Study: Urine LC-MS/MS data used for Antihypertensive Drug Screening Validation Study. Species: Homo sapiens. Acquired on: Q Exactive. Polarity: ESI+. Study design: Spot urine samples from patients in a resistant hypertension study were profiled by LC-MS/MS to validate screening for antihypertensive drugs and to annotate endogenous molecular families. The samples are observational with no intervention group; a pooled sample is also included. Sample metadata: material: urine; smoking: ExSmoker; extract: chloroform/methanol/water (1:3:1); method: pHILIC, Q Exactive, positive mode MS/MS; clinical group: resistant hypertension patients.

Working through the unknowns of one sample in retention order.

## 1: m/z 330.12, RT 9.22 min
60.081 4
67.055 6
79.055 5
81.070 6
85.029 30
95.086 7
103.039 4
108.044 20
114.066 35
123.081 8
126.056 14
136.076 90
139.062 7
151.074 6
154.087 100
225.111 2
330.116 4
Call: Fragments with one fitting formula: 154.087 C8H12NO2+, 136.076 C8H10NO+, 114.066 C4H8N3O+, 108.044 C6H6NO+, 95.086 C7H11+, 85.029 C4H5O2+, 81.070 C6H9+, 67.055 C5H7+. Formula: undetermined. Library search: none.

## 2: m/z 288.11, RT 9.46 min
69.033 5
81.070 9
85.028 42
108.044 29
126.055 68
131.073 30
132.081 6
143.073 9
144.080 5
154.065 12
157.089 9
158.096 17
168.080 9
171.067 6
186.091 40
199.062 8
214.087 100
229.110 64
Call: Fragments with one fitting formula: 171.067 C9H7N4+, 158.096 C11H12N+, 132.081 C9H10N+, 108.044 C6H6NO+, 85.028 C4H5O2+, 81.070 C6H9+. Formula: undetermined. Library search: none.

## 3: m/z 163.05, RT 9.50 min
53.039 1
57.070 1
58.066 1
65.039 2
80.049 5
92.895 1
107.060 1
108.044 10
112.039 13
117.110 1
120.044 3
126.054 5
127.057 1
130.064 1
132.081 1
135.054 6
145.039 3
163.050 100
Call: Fragments with one fitting formula: 120.044 C7H6NO+, 108.044 C6H6NO+, 107.060 C6H7N2+, 80.049 C5H6N+, 65.039 C5H5+, 57.070 C4H9+, 53.039 C4H5+. Formula: undetermined. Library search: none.

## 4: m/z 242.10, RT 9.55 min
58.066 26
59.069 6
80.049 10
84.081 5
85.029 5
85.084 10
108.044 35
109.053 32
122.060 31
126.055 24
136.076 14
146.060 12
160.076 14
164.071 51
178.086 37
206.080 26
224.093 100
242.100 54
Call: Fragments with one fitting formula: 85.029 C4H5O2+, 84.081 C5H10N+, 80.049 C5H6N+, 58.066 C3H8N+. Formula: undetermined. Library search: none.

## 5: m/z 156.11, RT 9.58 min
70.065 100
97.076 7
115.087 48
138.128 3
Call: Formula: undetermined. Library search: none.

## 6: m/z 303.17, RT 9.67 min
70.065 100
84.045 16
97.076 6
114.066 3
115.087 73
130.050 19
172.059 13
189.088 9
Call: Fragments with one fitting formula: 130.050 C5H8NO3+, 97.076 C5H9N2+, 84.045 C4H6NO+, 70.065 C4H8N+. Formula: undetermined. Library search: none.

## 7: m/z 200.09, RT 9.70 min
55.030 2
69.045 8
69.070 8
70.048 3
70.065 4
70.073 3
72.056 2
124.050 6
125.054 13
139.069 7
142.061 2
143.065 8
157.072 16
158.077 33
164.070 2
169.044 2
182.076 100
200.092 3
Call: Fragments with one fitting formula: 124.050 C5H6N3O+, 69.070 C5H9+, 69.045 C3H5N2+. Formula: undetermined. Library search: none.

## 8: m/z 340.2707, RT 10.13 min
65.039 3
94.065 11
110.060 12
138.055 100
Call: Fragments with one fitting formula: 138.055 C7H8NO2+, 110.060 C6H8NO+, 94.065 C6H8N+. Formula: undetermined. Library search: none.

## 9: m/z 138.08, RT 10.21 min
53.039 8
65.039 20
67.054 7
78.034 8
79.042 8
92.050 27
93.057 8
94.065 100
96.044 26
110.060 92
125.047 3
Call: Fragments with one fitting formula: 110.060 C6H8NO+, 96.044 C5H6NO+, 94.065 C6H8N+, 92.050 C6H6N+, 78.034 C5H4N+, 67.054 C5H7+, 65.039 C5H5+. Formula: undetermined. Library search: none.

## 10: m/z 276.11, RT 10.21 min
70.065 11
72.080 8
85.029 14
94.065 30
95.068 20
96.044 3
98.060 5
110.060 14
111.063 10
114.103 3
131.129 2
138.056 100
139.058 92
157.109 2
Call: Fragments with one fitting formula: 110.060 C6H8NO+, 98.060 C5H8NO+, 94.065 C6H8N+, 85.029 C4H5O2+, 72.080 C4H10N+, 70.065 C4H8N+. Formula: undetermined. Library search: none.

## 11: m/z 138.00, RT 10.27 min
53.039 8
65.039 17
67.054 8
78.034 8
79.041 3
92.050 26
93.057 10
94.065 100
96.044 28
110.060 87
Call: Fragments with one fitting formula: 78.034 C5H4N+. Formula: undetermined. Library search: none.

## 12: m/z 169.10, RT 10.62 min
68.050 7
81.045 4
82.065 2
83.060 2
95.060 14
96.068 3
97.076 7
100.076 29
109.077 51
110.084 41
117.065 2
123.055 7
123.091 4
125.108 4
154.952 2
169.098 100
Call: Formula: undetermined. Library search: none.

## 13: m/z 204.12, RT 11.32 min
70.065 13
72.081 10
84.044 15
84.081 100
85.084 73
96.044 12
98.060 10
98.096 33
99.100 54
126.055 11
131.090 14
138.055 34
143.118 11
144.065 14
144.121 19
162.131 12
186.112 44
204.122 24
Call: Fragments with one fitting formula: 144.065 C6H10NO3+. Formula: undetermined. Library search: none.

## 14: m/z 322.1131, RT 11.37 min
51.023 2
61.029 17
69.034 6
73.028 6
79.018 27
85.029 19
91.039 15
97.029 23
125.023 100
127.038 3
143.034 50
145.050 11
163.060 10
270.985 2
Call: Fragments with one fitting formula: 145.050 C6H9O4+, 143.034 C6H7O4+, 97.029 C5H5O2+, 91.039 C3H7O3+, 85.029 C4H5O2+, 79.018 C5H3O+, 73.028 C3H5O2+, 69.034 C4H5O+, 61.029 C2H5O2+. Formula: undetermined. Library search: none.

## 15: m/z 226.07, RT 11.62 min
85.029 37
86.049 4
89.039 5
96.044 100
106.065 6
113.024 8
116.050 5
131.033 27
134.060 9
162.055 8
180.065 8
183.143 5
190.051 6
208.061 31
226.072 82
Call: Fragments with one fitting formula: 134.060 C8H8NO+, 116.050 C8H6N+, 113.024 C5H5O3+, 106.065 C7H8N+, 96.044 C5H6NO+, 85.029 C4H5O2+. Formula: undetermined. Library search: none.

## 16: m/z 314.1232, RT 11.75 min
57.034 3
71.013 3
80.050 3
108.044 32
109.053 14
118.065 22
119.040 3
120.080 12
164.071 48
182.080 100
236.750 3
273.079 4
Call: Fragments with one fitting formula: 118.065 C8H8N+, 108.044 C6H6NO+. Formula: undetermined. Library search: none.

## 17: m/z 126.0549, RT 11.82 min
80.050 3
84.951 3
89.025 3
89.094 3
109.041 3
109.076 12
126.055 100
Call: Fragments with one fitting formula: 80.050 C5H6N+. Formula: undetermined. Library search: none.

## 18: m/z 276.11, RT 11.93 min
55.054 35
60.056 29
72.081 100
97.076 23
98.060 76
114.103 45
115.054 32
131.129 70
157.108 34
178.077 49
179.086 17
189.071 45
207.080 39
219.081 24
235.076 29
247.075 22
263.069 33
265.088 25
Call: Fragments with one fitting formula: 115.054 C9H7+, 114.103 C5H12N3+, 98.060 C5H8NO+, 97.076 C5H9N2+, 72.081 C4H10N+, 55.054 C4H7+. Formula: undetermined. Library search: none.

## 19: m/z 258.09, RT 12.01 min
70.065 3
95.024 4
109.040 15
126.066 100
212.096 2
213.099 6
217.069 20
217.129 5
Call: Fragments with one fitting formula: 126.066 C5H8N3O+, 109.040 C5H5N2O+. Formula: undetermined. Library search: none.

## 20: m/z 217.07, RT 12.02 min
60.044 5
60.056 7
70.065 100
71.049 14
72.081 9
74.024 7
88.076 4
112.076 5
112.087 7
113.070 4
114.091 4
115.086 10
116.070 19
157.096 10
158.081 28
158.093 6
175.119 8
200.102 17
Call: Fragments with one fitting formula: 112.076 C6H10NO+, 74.024 C2H4NO2+, 71.049 C4H7O+, 70.065 C4H8N+, 60.044 C2H6NO+. Formula: undetermined. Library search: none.

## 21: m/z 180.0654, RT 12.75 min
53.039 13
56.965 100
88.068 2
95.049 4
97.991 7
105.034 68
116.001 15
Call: Fragments with one fitting formula: 53.039 C4H5+. Formula: undetermined. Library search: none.

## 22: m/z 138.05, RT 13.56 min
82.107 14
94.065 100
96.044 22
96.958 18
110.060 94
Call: Formula: undetermined. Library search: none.

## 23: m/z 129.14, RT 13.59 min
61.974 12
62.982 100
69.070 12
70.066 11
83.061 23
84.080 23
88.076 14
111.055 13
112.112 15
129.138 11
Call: Fragments with one fitting formula: 112.112 C7H14N+, 70.066 C4H8N+, 69.070 C5H9+. Formula: undetermined. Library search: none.

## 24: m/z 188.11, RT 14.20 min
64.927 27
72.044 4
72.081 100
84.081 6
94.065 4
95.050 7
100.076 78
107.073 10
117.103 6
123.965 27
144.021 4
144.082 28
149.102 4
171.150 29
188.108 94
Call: Fragments with one fitting formula: 100.076 C5H10NO+, 84.081 C5H10N+, 72.081 C4H10N+. Formula: undetermined. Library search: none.

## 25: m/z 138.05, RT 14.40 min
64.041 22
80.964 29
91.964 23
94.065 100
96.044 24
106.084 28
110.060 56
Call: Formula: undetermined. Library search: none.
